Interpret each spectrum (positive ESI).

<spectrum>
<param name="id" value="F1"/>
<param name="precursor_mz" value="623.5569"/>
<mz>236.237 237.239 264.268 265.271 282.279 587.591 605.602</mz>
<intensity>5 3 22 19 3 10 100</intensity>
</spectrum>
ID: Best ion formula, uncertain: C39H75O5+. Much of the strong signal is not assigned to this ion. RT 512 s.

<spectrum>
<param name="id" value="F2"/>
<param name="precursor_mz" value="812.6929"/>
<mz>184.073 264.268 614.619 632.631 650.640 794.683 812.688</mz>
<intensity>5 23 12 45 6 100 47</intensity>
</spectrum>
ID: Ion formula C48H94NO8+; adduct and structure open. RT 508 s.

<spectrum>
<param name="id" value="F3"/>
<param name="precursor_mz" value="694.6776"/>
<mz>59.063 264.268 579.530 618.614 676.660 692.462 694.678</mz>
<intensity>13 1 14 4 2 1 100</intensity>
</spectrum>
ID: Likely inorganic or metal-containing ion. (p = 0.80). RT 523 s.

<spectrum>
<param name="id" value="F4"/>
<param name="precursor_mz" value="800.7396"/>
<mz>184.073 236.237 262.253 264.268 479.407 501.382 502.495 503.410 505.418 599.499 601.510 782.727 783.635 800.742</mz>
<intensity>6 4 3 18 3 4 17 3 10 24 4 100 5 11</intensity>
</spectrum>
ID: Best ion formula, uncertain: C52H98NO4+. A better scan would help confirm this. RT 569 s.

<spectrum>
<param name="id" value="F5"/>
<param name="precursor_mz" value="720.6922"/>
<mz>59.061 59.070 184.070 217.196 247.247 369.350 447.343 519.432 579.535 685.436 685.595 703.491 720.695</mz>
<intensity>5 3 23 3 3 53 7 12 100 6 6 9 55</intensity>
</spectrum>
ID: Small ions: 59.061 C2H7N2+. Ranked ion formulas (unconfirmed): C45H90N3O3+ (49% of fragment height). RT 536 s.

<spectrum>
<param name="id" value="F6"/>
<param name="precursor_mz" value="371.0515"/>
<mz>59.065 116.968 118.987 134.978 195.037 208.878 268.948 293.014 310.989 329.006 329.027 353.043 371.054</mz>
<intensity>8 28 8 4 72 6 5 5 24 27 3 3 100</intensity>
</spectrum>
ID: Likely metal adduct ion. (p = 0.78). RT 493 s.

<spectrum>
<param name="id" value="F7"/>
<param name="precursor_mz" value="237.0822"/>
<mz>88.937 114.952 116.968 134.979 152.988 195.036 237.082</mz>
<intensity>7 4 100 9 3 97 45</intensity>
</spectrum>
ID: Probably not a sample metabolite as such: calcium adduct ion, CaC8H21O3S+. (p = 0.93). RT 517 s.

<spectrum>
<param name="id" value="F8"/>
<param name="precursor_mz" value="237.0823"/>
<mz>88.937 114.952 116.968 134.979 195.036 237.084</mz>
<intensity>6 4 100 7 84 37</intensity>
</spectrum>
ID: Probably not a sample metabolite as such: calcium adduct ion, CaC8H21O3S+. (p = 0.93). RT 552 s.

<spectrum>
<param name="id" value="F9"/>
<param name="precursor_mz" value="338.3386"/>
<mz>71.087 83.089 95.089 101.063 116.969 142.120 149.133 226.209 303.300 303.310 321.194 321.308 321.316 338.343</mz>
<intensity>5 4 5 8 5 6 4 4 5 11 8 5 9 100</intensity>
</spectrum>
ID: Best ion formula, uncertain: C22H44NO+. RT 547 s.

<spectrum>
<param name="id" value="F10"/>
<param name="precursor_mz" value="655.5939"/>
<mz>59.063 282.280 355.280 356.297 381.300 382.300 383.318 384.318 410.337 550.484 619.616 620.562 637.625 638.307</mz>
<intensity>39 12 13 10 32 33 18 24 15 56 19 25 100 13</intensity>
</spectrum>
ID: Best ion formula, uncertain: C39H79N2O5+. This ion alone may not settle the call. RT 509 s.

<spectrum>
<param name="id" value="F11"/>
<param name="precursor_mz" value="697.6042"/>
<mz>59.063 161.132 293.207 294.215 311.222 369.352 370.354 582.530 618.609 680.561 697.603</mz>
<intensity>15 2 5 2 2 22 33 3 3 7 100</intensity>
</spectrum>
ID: Likely inorganic or metal-containing ion. A better scan would help confirm this. (p = 0.78). RT 527 s.

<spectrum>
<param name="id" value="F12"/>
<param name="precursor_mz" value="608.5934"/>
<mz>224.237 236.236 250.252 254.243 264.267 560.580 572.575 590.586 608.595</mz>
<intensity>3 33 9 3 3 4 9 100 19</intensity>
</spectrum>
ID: A weak lead: Cer 39:1;O2, C39H77NO3, [M+H]+. (p = 0.62). RT 501 s.
Peaks:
- 250.252 C17H32N+
- 572.575 C39H74NO+ (loss of 2 H2O)
- 590.586 C39H76NO2+ (loss of H2O)
- 608.595 C39H78NO3+ precursor

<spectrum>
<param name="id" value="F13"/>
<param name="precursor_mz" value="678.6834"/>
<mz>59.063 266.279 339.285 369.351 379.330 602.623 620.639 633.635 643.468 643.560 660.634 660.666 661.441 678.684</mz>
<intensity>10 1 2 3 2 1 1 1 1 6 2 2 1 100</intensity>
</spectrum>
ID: Likely inorganic or metal-containing ion. A better scan would help confirm this. (p = 0.78). RT 532 s.

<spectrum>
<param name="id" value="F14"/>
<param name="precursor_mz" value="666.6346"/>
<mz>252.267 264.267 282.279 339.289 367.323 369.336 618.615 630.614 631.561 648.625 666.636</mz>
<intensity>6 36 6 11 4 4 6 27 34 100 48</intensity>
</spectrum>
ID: Best ion formula, uncertain: C42H84NO4+. A better scan would help confirm this. RT 525 s.

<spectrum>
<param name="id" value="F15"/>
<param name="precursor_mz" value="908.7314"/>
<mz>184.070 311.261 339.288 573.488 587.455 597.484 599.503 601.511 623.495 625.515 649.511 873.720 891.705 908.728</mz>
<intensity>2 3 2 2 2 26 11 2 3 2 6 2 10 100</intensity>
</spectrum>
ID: Ion formula C57H98NO7+; adduct and structure open. (p = 0.98). RT 570 s.
Peaks:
- 311.261 C22H33N+•
- 339.288 C21H39O3+
- 573.488 C37H65O4+
- 599.503 C39H67O4+
- 623.495 C40H65NO4+•
- 649.511 C42H67NO4+•
- 891.705 C57H95O7+ (loss of NH3)
- 908.728 C57H98NO7+ precursor

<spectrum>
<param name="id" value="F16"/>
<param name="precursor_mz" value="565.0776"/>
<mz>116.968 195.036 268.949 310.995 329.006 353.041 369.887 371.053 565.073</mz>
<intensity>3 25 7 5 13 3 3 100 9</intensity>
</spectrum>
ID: Ranked ion formulas (unconfirmed): C16H27N2O16P2+ (91% of fragment height). RT 517 s.

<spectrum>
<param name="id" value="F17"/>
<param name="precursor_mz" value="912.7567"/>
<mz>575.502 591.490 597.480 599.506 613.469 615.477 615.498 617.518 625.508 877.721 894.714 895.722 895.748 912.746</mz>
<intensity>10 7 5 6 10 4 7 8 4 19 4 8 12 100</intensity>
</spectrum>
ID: Ion formula C57H102NO7+; adduct and structure open. A better scan would help confirm this. RT 554 s.

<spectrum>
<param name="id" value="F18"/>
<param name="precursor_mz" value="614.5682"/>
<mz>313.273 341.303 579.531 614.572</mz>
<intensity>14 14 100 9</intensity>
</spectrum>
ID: Ion formula C37H76NO5+; adduct and structure open. A better scan would help confirm this. RT 509 s.

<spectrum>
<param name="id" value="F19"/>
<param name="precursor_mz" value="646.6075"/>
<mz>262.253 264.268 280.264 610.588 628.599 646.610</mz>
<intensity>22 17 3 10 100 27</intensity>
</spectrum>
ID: Ion formula C42H80NO3+; adduct and structure open. RT 494 s.

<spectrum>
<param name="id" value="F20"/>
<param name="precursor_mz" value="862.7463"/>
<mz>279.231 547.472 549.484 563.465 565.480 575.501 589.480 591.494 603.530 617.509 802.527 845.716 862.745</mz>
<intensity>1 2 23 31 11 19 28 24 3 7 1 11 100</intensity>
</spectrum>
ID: C53H100NO7+; most likely C53H96O7 as [M+NH4]+. No structure assigned. (p = 0.99). RT 557 s.
Peaks:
- 547.472 C35H63O4+
- 563.465 C35H63O5+
- 565.480 C35H65O5+
- 575.501 C37H67O4+
- 589.480 C37H65O5+
- 862.745 C53H100NO7+ precursor

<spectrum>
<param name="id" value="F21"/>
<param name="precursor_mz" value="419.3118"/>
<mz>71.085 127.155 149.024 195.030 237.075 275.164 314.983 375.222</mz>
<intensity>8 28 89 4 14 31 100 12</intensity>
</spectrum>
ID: C26H43O4+; most likely C26H42O4 as [M+H]+. No structure assigned. RT 522 s.

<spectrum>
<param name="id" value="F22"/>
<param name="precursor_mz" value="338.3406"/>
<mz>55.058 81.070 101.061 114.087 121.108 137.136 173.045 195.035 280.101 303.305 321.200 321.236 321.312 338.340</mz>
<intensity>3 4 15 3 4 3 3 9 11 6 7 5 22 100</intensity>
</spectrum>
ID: Mass differences fit H2O + NH3 to 303.305. Small ions: 101.061 C5H9O2+, 81.070 C6H9+. RT 524 s.

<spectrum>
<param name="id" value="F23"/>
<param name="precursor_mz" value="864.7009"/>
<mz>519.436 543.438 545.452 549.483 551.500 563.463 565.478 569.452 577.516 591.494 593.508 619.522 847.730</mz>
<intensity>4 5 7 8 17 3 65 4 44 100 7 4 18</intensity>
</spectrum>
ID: Ion formula C55H94NO6+; adduct and structure open. A better scan would help confirm this. RT 572 s.

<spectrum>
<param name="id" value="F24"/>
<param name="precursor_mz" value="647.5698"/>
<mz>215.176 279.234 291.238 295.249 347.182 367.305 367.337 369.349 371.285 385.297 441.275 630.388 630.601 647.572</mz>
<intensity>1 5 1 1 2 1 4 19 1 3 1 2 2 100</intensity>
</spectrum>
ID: Best ion formula, uncertain: C43H76NaO2+. (p = 0.69). RT 560 s.
Peaks:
- 279.234 C18H31O2+
- 367.337 C27H43+
- 647.572 C43H76NaO2+ precursor
Structure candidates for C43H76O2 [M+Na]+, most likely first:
- CCCCCCC=CCCCCCCCC(=O)OC1CCC2(C)C(CCC3C2CCC2(C)C(C(C)CCCC(C)C)CCC32)C1: 0.10
- CCCCCCCCCCCCCC(=O)OC1CCC2(C)C(=CCC3C2CCC2(C)C(C(C)CCC(CC)C(C)C)CCC32)C1: 0.04
- not listed: 0.86

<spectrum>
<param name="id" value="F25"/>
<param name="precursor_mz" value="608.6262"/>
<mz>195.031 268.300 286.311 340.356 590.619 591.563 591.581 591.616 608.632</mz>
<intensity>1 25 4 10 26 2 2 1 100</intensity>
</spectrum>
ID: C40H82NO2+; most likely C40H81NO2 as [M+H]+. No structure assigned. (p = 1.00). RT 539 s.
Peaks:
- 268.300 C18H38N+
- 286.311 C18H40NO+
- 340.356 C22H46NO+
- 608.632 C40H82NO2+ precursor
Structure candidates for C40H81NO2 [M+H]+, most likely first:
- N-[(2S,3R)-3-hydroxyoctadecan-2-yl]docosanamide, CCCCCCCCCCCCCCCCCCCCCC(=O)NC(C)C(O)CCCCCCCCCCCCCCC: 0.30
- CCCCCCCCCCCCCCCCCCCCCC(=O)NC(CO)CCCCCCCCCCCCCCCC (in silico): 0.05
- not listed: 0.65

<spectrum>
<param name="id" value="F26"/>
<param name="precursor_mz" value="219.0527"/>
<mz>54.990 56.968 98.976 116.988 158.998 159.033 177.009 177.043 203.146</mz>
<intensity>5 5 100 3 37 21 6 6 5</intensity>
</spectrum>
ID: Likely metal adduct ion. (p = 0.60). RT 517 s.

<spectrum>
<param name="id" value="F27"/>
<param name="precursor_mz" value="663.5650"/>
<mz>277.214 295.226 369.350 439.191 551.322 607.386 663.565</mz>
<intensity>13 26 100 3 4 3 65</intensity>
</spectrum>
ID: Ranked ion formulas (unconfirmed): C43H76NaO3+ (59% of fragment height). RT 568 s.

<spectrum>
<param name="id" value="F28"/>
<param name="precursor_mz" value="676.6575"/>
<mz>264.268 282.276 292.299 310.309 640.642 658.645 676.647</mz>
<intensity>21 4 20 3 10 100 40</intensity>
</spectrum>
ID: Ion formula C44H86NO3+; adduct and structure open. RT 538 s.

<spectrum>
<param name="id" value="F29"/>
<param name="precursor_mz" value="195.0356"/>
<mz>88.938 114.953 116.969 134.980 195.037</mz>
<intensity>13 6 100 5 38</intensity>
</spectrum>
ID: Likely inorganic or metal-containing ion. (p = 0.80). RT 516 s.

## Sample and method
Organism: Homo sapiens
Sample: method: positive mode; time: 3 months; clinical group: stopped therapy within 6 months due to arthralgia; material: serum; treatment: aromatase inhibitor therapy
Study: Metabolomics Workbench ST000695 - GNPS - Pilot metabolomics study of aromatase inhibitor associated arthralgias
